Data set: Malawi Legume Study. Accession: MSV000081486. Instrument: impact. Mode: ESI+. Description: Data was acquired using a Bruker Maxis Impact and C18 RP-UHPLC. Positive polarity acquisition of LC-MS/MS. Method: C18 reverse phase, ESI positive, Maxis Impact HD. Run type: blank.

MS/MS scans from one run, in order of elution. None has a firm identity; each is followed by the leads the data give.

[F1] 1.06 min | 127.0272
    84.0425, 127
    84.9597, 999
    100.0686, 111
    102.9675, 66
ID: Likely inorganic or metal-containing ion. Confidence 0.80.

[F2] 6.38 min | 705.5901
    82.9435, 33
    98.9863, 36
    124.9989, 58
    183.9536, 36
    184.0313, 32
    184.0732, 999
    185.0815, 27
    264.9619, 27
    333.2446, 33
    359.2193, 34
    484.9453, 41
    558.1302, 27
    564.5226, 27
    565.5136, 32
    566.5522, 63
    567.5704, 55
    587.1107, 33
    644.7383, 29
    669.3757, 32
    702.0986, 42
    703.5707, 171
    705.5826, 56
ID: Likely the lipid SM 34:0;O2 (C39H81N2O6P, [M+H]+). Confidence 0.74.
Peaks: 705.5826: precursor; 566.5522: C36H72NO3+; 184.0732: C5H15NO4P+

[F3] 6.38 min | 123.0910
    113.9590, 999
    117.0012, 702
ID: Ion formula probably C7H11N2+. This scan alone may not settle the call.

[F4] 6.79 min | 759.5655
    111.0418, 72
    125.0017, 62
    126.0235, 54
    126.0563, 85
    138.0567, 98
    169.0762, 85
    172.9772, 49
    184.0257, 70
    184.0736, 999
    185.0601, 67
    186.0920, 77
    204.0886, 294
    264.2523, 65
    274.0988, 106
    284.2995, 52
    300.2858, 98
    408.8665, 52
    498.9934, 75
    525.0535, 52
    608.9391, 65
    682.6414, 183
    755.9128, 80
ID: Ion formula probably C41H80N2O8P+.
Peaks: 186.0920: C12H12NO+; 185.0601: C12H9O2+; 184.0736: C5H15NO4P+; 169.0762: C11H9N2+; 126.0563: C6H8NO2+
